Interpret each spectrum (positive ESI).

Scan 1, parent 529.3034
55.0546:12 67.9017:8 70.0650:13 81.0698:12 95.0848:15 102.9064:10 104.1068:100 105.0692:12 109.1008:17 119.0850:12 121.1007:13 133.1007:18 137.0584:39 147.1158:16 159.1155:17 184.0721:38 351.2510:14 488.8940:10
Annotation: Small ions: 133.1007 C10H13+, 121.1007 C9H13+, 119.0850 C9H11+, 109.1008 C8H13+, 105.0692 C8H9+, 104.1068 C5H14NO+, 95.0848 C7H11+, 81.0698 C6H9+, 70.0650 C4H8N+, 55.0546 C4H7+. Often a marker: 104.1068 (choline); isomers are possible. Elutes at 277 s.

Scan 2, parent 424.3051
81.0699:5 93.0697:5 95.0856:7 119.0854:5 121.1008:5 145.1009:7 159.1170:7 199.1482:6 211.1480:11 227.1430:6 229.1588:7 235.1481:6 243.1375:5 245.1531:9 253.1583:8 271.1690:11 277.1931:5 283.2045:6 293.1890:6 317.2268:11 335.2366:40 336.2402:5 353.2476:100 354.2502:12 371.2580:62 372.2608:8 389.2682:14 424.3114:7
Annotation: [M+NH4]+ of C24H38O5; best candidate, uncertain: 7-Ketodeoxycholic acid, CC(CCC(=O)O)C1CCC2C3C(=O)CC4CC(O)CCC4(C)C3CC(O)C12C. Class: Steroids and steroid derivatives. Confidence 0.64. Elutes at 279 s.
Chance of each structure for C24H38O5 [M+NH4]+: 7-Ketodeoxycholic acid, CC(CCC(=O)O)C1CCC2C3C(=O)CC4CC(O)CCC4(C)C3CC(O)C12C, p=64%; other, p=36%
Peak assignments: 81.0699 = C6H9+; 93.0697 = C7H9+; 95.0856 = C7H11+; 119.0854 = C9H11+; 121.1008 = C9H13+; 145.1009 = C11H13+; 159.1170 = C12H15+; 199.1482 = C15H19+; 211.1480 = C16H19+; 227.1430 = C16H19O+; 229.1588 = C16H21O+; 293.1890 = C21H25O+; 335.2366 = C24H31O+ (loss of H11NO4); 353.2476 = C24H33O2+ (loss of H9NO3); 371.2580 = C24H35O3+ (loss of 2 H2O + NH3); 389.2682 = C24H37O4+ (loss of H2O + NH3)

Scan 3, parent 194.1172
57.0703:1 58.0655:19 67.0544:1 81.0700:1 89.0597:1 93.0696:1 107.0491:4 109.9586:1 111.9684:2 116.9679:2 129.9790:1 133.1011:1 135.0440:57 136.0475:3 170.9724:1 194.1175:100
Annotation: [M]+ of C11H16NO2; best candidate, uncertain: (4-carboxyphenyl)methyl-trimethylazanium, C[N+](C)(C)Cc1ccc(C(=O)O)cc1. Confidence 0.58. Elutes at 281 s.
Chance of each structure for C11H16NO2 [M]+: (4-carboxyphenyl)methyl-trimethylazanium, C[N+](C)(C)Cc1ccc(C(=O)O)cc1, p=58%; (3-carboxyphenyl)methyl-trimethylazanium, C[N+](C)(C)Cc1cccc(C(=O)O)c1, p=6%; other, p=36%
Peak assignments: 58.0655 = C3H8N+; 107.0491 = C7H7O+ (loss of C4H9NO); 135.0440 = C8H7O2+ (loss of C3H9N); 194.1175 = C11H16NO2+ (precursor)

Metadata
Organism: Mus musculus
Mass spectrometer: Q Exactive
Preparation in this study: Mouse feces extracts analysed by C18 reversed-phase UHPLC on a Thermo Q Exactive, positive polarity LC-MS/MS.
Medium: normal chow diet
Genotype: wild type
Material: feces
Title: SEED - Fpr1
Accession: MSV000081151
